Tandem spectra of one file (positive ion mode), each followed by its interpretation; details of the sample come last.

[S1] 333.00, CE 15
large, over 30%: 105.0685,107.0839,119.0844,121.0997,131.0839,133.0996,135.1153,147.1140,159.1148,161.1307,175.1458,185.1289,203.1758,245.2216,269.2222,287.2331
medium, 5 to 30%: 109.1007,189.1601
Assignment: No annotation. RT 238 s.

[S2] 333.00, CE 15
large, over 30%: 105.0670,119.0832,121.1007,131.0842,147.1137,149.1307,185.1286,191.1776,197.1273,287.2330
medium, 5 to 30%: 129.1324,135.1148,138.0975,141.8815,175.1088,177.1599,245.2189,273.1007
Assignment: Unknown. RT 254 s.

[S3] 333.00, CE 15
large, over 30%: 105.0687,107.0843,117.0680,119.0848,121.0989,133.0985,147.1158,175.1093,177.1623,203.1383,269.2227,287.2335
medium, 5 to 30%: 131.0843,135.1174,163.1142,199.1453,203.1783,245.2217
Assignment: Not annotated. RT 242 s.

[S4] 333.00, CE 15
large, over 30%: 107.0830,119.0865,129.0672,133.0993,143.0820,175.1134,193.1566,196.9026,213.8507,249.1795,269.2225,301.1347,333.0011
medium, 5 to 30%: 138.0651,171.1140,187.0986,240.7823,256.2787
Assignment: Not annotated. RT 223 s.

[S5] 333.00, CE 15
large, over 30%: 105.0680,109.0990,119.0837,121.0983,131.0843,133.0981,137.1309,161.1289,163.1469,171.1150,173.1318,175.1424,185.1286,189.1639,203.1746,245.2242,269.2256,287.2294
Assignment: No annotation. RT 246 s.

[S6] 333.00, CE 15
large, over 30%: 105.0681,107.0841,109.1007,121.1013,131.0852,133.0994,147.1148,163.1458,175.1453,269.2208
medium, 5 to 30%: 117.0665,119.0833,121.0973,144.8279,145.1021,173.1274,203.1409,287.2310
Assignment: Unassigned. RT 231 s.

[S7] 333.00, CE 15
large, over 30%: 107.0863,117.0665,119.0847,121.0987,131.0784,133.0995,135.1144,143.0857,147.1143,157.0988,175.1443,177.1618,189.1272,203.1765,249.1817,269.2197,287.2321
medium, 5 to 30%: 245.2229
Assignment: Unknown. RT 233 s.

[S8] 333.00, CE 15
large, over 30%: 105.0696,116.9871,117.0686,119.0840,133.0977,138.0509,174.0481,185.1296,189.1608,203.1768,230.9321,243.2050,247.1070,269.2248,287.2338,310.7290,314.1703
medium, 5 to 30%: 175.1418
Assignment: Not annotated. RT 143 s.

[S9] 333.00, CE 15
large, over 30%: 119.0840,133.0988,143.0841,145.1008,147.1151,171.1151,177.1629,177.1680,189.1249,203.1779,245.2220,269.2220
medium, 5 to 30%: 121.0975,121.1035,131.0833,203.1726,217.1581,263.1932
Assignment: Not annotated. RT 252 s.

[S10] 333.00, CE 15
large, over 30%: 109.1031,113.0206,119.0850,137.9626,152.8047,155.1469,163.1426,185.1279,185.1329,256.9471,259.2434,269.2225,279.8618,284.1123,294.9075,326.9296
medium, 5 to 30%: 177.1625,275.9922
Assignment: Not annotated. RT 139 s.

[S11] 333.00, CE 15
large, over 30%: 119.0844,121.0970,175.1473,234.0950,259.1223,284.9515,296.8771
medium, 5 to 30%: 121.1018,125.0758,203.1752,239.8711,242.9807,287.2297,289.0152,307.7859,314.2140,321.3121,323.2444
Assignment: No annotation. RT 215 s.

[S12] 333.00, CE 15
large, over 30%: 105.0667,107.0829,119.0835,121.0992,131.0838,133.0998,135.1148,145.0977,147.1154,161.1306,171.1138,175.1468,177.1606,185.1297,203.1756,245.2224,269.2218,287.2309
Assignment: No annotation. RT 236 s.

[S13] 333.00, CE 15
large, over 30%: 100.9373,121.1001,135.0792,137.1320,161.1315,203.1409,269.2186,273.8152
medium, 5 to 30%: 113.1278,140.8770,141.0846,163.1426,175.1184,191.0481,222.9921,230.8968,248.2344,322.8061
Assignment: No confident match or formula. RT 141 s.

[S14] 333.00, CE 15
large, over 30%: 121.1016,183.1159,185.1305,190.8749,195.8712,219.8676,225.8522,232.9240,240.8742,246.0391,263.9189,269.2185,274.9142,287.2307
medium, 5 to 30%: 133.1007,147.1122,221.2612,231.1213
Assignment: Not annotated. RT 164 s.

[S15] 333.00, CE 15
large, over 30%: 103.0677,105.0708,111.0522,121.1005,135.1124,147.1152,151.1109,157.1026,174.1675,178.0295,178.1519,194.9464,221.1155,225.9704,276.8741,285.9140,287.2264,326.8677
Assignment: No confident match or formula. RT 208 s.

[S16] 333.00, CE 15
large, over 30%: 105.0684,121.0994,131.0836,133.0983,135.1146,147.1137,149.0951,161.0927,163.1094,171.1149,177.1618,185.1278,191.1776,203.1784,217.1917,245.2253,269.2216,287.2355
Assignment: No annotation. RT 244 s.

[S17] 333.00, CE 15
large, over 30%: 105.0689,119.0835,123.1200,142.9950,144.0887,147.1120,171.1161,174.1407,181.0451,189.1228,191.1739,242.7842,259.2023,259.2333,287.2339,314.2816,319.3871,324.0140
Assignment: No annotation. RT 154 s.

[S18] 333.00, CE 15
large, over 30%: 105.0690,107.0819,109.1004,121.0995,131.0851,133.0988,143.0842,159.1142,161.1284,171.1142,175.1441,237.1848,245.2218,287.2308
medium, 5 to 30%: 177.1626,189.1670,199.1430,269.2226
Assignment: No confident match or formula. RT 248 s.

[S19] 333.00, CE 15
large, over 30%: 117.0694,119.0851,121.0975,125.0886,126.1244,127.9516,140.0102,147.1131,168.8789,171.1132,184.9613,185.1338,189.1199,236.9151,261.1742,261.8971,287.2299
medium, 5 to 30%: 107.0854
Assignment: Not annotated. RT 219 s.

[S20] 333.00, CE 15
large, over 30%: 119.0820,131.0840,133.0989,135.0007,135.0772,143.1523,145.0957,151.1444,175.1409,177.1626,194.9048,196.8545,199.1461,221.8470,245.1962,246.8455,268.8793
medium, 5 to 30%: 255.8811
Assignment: Unknown. RT 185 s.

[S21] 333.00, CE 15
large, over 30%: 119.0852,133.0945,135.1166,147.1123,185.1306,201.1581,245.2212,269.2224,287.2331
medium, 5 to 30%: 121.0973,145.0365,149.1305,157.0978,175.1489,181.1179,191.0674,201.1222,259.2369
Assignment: No confident match or formula. RT 250 s.

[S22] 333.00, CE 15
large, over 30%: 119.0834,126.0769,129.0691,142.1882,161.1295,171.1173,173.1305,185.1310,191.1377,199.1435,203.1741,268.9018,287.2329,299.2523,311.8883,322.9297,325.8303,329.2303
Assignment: Unassigned. RT 175 s.

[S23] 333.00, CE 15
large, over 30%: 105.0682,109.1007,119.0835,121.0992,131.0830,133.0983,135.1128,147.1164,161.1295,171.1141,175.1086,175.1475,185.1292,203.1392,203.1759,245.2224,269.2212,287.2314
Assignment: No annotation. RT 240 s.

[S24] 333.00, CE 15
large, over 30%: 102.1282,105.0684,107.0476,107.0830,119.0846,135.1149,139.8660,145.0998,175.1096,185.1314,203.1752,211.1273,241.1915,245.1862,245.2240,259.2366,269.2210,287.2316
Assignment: Not annotated. RT 229 s.

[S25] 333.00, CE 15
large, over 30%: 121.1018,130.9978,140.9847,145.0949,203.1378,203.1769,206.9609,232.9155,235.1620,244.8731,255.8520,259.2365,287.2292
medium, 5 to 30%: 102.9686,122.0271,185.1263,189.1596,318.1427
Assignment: Unassigned. RT 200 s.

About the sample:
MS platform: Waters SYNAPT G2-S
